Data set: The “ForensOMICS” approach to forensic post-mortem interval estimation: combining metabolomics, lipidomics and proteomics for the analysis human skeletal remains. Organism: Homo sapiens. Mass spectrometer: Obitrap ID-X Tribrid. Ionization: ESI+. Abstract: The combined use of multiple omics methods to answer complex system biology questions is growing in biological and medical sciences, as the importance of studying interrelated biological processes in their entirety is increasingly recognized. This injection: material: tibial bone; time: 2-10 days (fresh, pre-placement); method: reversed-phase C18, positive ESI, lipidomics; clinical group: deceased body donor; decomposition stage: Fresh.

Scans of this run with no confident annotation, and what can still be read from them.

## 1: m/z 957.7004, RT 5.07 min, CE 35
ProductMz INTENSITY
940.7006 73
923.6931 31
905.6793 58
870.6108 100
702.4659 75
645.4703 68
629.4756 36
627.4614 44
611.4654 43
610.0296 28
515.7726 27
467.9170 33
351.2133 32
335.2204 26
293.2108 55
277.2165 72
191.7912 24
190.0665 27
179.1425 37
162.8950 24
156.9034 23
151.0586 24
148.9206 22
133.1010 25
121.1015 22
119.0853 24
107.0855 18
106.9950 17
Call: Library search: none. No formula scored well. Small ions: 119.0853 C9H11+, 107.0855 C8H11+.

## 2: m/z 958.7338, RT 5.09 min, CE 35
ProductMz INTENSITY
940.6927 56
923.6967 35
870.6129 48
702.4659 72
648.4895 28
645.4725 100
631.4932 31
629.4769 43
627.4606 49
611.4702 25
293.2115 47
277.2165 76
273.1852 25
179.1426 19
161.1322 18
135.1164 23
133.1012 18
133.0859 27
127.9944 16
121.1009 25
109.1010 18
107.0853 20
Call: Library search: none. No formula scored well. Losses from the precursor: H2O + NH3 to 923.6967. Small ions: 161.1322 C12H17+, 135.1164 C10H15+, 109.1010 C8H13+, 107.0853 C8H11+. The spectrum may be mixed.

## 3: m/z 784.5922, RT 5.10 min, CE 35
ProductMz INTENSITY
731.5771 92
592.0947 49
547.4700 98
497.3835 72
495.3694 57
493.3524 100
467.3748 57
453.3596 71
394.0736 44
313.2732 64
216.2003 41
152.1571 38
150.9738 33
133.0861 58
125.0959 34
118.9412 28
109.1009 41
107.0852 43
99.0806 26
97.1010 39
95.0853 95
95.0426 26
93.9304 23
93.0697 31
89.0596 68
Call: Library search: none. No formula scored well. Small ions: 109.1009 C8H13+, 107.0852 C8H11+, 99.0806 C6H11O+, 97.1010 C7H13+, 95.0853 C7H11+, 93.0697 C7H9+, 89.0596 C4H9O2+. The spectrum may be mixed.

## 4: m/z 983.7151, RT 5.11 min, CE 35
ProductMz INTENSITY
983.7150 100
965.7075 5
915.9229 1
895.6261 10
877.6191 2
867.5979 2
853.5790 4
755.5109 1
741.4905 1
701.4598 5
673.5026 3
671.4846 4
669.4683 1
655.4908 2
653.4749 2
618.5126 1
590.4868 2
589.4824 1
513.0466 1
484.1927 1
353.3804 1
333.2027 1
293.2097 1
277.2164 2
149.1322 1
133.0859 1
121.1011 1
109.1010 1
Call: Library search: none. No formula scored well. Small ions: 149.1322 C11H17+, 109.1010 C8H13+.

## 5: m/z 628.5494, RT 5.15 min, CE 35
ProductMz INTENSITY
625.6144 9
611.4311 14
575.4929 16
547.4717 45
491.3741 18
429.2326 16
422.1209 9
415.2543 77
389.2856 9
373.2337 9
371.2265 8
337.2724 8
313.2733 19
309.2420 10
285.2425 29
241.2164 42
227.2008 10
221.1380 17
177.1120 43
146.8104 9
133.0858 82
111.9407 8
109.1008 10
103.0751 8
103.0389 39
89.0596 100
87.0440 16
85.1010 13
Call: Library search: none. No formula scored well. Small ions: 109.1008 C8H13+, 103.0389 C4H7O3+, 89.0596 C4H9O2+, 87.0440 C4H7O2+, 85.1010 C6H13+. The spectrum may be mixed.

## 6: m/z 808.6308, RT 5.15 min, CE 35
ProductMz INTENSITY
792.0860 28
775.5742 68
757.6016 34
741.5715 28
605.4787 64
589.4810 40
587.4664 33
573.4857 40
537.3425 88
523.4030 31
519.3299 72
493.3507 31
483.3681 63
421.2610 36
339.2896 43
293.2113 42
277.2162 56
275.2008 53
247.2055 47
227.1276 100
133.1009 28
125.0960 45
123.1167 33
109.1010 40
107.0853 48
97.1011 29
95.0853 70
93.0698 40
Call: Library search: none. No formula scored well. Small ions: 125.0960 C8H13O+, 123.1167 C9H15+, 109.1010 C8H13+, 107.0853 C8H11+, 97.1011 C7H13+, 95.0853 C7H11+, 93.0698 C7H9+.

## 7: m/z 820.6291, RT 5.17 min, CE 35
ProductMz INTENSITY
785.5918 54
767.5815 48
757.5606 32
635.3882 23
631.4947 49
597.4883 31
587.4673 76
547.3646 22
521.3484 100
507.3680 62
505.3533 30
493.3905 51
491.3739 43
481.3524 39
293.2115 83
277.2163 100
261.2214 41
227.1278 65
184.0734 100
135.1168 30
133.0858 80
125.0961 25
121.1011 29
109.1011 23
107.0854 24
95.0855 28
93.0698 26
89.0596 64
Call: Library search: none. No formula scored well. Losses from the precursor: H2O + NH3 to 785.5918. Small ions: 135.1168 C10H15+, 125.0961 C8H13O+, 109.1011 C8H13+, 107.0854 C8H11+, 95.0855 C7H11+, 93.0698 C7H9+, 89.0596 C4H9O2+.

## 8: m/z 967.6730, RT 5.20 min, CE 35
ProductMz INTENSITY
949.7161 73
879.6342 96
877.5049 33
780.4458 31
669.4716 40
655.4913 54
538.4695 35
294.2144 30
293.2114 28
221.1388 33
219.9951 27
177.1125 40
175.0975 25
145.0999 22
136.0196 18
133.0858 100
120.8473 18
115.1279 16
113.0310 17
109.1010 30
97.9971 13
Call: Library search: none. No formula scored well. Small ions: 109.1010 C8H13+. The spectrum may be mixed.

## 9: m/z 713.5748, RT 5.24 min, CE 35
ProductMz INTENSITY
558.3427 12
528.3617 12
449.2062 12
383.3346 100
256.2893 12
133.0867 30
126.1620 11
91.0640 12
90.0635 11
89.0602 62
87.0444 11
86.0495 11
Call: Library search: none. No formula scored well. Small ions: 89.0602 C4H9O2+, 87.0444 C4H7O2+. The spectrum may be mixed.

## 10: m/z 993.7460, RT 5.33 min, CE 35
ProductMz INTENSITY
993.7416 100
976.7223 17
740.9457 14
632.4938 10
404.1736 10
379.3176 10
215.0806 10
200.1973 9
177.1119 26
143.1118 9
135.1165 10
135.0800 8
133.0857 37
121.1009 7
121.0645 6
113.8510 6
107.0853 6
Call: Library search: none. No formula scored well. Small ions: 135.1165 C10H15+, 107.0853 C8H11+.

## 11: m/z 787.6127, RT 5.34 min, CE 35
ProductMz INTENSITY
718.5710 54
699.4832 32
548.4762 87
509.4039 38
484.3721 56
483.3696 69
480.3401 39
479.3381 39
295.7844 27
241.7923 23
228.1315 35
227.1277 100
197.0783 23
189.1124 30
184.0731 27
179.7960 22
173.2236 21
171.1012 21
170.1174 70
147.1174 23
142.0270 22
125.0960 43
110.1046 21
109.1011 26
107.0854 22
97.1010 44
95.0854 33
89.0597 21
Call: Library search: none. No formula scored well. Small ions: 147.1174 C11H15+, 125.0960 C8H13O+, 109.1011 C8H13+, 107.0854 C8H11+, 97.1010 C7H13+, 95.0854 C7H11+, 89.0597 C4H9O2+.

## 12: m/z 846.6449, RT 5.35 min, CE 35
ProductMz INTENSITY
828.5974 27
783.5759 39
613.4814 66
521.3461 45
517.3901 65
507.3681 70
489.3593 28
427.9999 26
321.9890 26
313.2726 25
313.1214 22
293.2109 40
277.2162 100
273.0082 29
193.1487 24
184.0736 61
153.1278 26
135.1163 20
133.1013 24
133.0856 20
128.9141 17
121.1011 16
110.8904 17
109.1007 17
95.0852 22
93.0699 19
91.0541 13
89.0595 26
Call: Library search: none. No formula scored well. Small ions: 153.1278 C10H17O+, 135.1163 C10H15+, 109.1007 C8H13+, 95.0852 C7H11+, 93.0699 C7H9+, 91.0541 C7H7+, 89.0595 C4H9O2+.

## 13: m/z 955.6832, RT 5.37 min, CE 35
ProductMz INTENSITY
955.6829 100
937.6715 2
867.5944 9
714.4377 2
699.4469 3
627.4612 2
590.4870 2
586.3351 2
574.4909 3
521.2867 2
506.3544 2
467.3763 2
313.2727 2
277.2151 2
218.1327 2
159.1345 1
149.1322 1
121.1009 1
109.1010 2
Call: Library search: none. No formula scored well. Losses from the precursor: H2O to 937.6715. Small ions: 149.1322 C11H17+, 109.1010 C8H13+.

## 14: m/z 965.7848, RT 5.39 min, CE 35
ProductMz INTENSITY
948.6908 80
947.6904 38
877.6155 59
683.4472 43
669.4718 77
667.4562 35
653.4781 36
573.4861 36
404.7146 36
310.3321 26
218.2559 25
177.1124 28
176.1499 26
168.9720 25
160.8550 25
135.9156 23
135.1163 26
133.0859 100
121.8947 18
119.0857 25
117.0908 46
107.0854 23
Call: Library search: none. No formula scored well. Small ions: 135.1163 C10H15+, 119.0857 C9H11+, 107.0854 C8H11+. The spectrum may be mixed.

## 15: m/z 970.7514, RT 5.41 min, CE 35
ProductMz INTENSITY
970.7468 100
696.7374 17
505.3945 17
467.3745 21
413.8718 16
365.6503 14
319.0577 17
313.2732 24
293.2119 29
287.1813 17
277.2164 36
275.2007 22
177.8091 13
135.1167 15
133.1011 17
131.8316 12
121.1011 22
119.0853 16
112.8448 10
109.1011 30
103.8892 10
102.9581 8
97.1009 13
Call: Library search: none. No formula scored well. Small ions: 135.1167 C10H15+, 119.0853 C9H11+, 109.1011 C8H13+, 97.1009 C7H13+.

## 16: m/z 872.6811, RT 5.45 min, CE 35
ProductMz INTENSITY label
632.9252 46
563.3945 48
467.3744 100 C28H51O5+
313.2739 39 C19H37O3+
299.7324 43
287.8441 35
242.0995 32
241.1021 36 C19H13+
238.0660 33
229.1420 32 C12H21O4+
229.0003 31
227.1283 41 C12H19O4+
205.1511 33
192.9755 39
184.8222 32
149.0962 37 C10H13O+
142.9513 29
133.0859 63
130.0685 29
109.1011 69 C8H13+
107.0856 28 C8H11+
95.0855 39 C7H11+
93.0699 54 C7H9+
91.0543 22 C7H7+
Call: Tentative composition C49H94NO11+. Confidence 0.56.

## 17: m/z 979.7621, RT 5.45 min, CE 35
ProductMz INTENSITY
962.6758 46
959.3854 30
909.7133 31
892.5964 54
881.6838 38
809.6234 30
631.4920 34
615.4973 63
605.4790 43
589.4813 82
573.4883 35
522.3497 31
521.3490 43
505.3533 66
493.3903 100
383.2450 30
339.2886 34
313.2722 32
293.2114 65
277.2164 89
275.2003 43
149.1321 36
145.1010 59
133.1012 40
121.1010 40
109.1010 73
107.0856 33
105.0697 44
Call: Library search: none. No formula scored well. Small ions: 149.1321 C11H17+, 145.1010 C11H13+, 109.1010 C8H13+, 107.0856 C8H11+, 105.0697 C8H9+.

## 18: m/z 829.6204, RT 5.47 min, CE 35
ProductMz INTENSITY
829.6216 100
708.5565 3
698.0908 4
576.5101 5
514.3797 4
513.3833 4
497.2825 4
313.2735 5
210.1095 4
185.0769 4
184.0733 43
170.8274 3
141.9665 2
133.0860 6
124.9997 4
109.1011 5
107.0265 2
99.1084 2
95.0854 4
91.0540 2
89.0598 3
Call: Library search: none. No formula scored well. Small ions: 109.1011 C8H13+, 95.0854 C7H11+, 91.0540 C7H7+, 89.0598 C4H9O2+.

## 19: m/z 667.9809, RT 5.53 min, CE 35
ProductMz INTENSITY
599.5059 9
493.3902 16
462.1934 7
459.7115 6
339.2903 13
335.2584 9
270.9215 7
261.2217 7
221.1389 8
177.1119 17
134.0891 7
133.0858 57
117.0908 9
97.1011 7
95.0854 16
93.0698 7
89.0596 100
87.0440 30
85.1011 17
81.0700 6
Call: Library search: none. No formula scored well. Small ions: 97.1011 C7H13+, 95.0854 C7H11+, 93.0698 C7H9+, 89.0596 C4H9O2+, 87.0440 C4H7O2+, 85.1011 C6H13+, 81.0700 C6H9+. The spectrum may be mixed.
